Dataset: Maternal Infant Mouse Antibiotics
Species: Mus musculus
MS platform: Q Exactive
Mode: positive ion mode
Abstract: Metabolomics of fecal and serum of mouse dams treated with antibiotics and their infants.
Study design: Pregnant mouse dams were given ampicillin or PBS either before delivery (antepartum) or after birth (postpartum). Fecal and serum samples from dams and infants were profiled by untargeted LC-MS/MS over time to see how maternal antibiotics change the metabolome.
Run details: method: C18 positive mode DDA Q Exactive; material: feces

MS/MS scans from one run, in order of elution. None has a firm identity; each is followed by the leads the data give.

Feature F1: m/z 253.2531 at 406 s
peak_list = {55.0548: (900, "C4H7+"), 57.0704: (2756, "C4H9+"), 60.0901: 516, 67.0547: (1368, "C5H7+"), 69.0702: (1611, "C5H9+"), 71.0859: (2335, "C5H11+"), 75.0125: 652, 76.0047: 643, 81.0702: (3047, "C6H9+"), 83.0857: (1598, "C6H11+"), 85.0286: 610, 85.1012: (693, "C6H13+"), 87.0443: 1531, 89.0137: 625, 91.8903: 748, 95.0856: (2014, "C7H11+"), 97.0651: (775, "C6H9O+"), 97.1015: (869, "C7H13+"), 109.0649: 701, 109.1012: (1417, "C8H13+"), 117.9646: 580, 121.1017: 659, 123.0808: 989, 123.1169: (1943, "C9H15+"), 135.0807: 660, 135.1170: (1610, "C10H15+"), 141.1275: (1501, "C9H17O+"), 149.0598: 951, 149.8871: 613, 184.8893: 10000, 185.8895: 842, 253.2534: (1775, "C17H33O+ precursor")}
What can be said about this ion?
Best ion formula, uncertain: C17H33O+.

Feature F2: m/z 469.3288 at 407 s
peak_list = {89.0599: 1302, 109.1013: (531, "C8H13+"), 133.0863: 674, 172.0497: 522, 187.0368: (10000, "C9H8NaO3+"), 188.0404: 853, 319.2613: (1047, "C19H36NaO2+"), 469.3269: (2791, "C28H46NaO4+ precursor")}
What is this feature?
Best ion formula, uncertain: C28H46NaO4+. This ion alone may not settle the call.

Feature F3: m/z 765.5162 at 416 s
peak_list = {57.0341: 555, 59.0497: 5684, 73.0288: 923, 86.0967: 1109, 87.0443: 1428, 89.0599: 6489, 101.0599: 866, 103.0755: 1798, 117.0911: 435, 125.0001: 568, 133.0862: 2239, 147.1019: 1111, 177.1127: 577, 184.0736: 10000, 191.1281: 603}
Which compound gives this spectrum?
Low-mass fragments fit 147.1019 C7H15O3+, 133.0862 C6H13O3+, 103.0755 C5H11O2+, 101.0599 C5H9O2+, 89.0599 C4H9O2+, 87.0443 C4H7O2+, 86.0967 C5H12N+, 73.0288 C3H5O2+, 59.0497 C3H7O+, 57.0341 C3H5O+.

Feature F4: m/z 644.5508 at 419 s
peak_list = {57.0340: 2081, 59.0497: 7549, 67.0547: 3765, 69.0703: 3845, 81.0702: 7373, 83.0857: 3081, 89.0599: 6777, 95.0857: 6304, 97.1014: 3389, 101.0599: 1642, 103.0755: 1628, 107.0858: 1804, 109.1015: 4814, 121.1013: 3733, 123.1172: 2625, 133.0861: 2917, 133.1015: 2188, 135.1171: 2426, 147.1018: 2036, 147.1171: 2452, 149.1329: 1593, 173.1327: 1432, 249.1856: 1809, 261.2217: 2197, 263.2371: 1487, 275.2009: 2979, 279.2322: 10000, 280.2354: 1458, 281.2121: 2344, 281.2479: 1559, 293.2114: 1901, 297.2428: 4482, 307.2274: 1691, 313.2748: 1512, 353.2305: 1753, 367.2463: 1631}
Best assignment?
Low-mass fragments fit 173.1327 C13H17+, 149.1329 C11H17+, 147.1171 C11H15+, 147.1018 C7H15O3+, 135.1171 C10H15+, 133.1015 C10H13+, 133.0861 C6H13O3+, 123.1172 C9H15+, 109.1015 C8H13+, 107.0858 C8H11+, 103.0755 C5H11O2+, 101.0599 C5H9O2+, 97.1014 C7H13+, 95.0857 C7H11+, 89.0599 C4H9O2+, 83.0857 C6H11+, 81.0702 C6H9+, 69.0703 C5H9+, 67.0547 C5H7+, 59.0497 C3H7O+, 57.0340 C3H5O+.

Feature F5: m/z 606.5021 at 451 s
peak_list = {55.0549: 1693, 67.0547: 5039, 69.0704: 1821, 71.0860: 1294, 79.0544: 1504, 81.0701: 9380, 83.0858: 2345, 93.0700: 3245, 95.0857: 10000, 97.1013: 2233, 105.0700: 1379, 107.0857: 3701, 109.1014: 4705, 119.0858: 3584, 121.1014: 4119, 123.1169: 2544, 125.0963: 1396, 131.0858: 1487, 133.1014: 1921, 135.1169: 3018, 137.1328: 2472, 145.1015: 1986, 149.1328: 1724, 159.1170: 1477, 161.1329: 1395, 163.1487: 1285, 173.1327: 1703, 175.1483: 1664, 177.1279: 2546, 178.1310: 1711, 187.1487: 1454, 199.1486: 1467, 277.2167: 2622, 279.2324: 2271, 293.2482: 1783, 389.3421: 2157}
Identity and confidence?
Low-mass fragments fit 173.1327 C13H17+, 163.1487 C12H19+, 161.1329 C12H17+, 159.1170 C12H15+, 149.1328 C11H17+, 145.1015 C11H13+, 137.1328 C10H17+, 135.1169 C10H15+, 133.1014 C10H13+, 131.0858 C10H11+, 125.0963 C8H13O+, 123.1169 C9H15+, 119.0858 C9H11+, 109.1014 C8H13+, 107.0857 C8H11+, 105.0700 C8H9+, 97.1013 C7H13+, 95.0857 C7H11+, 93.0700 C7H9+, 83.0858 C6H11+, 81.0701 C6H9+, 79.0544 C6H7+, 71.0860 C5H11+, 69.0704 C5H9+, 67.0547 C5H7+, 55.0549 C4H7+. Candidate ion formulas, none certain: C37H69NO3P+ (100% of fragment height).

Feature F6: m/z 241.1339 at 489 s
peak_list = {55.0548: (267, "C4H7+"), 57.0704: (555, "C4H9+"), 58.0657: (202, "C3H8N+"), 60.0449: (798, "C2H6NO+"), 69.0452: (296, "C3H5N2+"), 69.0703: (1030, "C5H9+"), 71.0859: (623, "C5H11+"), 73.0288: 173, 73.0401: (395, "C2H5N2O+"), 81.0702: (435, "C6H9+"), 83.0858: (527, "C6H11+"), 86.0966: (124, "C5H12N+"), 90.9769: 131, 95.0857: (516, "C7H11+"), 97.1013: (447, "C7H13+"), 100.1124: 284, 106.9508: 254, 109.1014: (188, "C8H13+"), 111.1170: 321, 123.0806: (151, "C8H11O+"), 125.1328: 266, 130.1591: 199, 147.0636: 137, 170.1178: 129, 171.0922: (324, "C11H11N2+ (loss of C4H6O)"), 184.0759: (288, "C12H10NO+ (loss of C3H7N)"), 185.0838: (1580, "C12H11NO+•"), 186.0868: 259, 193.0035: 227, 198.2218: 797, 199.2255: 122, 200.0943: (342, "C12H12N2O+•"), 200.1072: (129, "C13H14NO+ (loss of C2H3N)"), 213.1389: (181, "C14H17N2+ (loss of CO)"), 225.1026: (177, "C14H13N2O+ (loss of CH4)"), 241.1339: (10000, "C15H17N2O+ precursor")}
Identity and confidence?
Best ion formula, uncertain: C15H17N2O+. A better scan would help confirm this.

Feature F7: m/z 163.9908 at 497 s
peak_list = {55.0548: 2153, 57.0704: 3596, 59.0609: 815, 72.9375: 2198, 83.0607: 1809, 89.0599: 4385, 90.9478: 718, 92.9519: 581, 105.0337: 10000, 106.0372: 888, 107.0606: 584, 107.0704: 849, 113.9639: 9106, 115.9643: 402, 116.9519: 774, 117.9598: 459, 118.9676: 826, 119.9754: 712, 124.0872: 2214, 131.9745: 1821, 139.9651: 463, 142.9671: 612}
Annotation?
Reads as inorganic or metal-containing ion. A better scan would help confirm this.
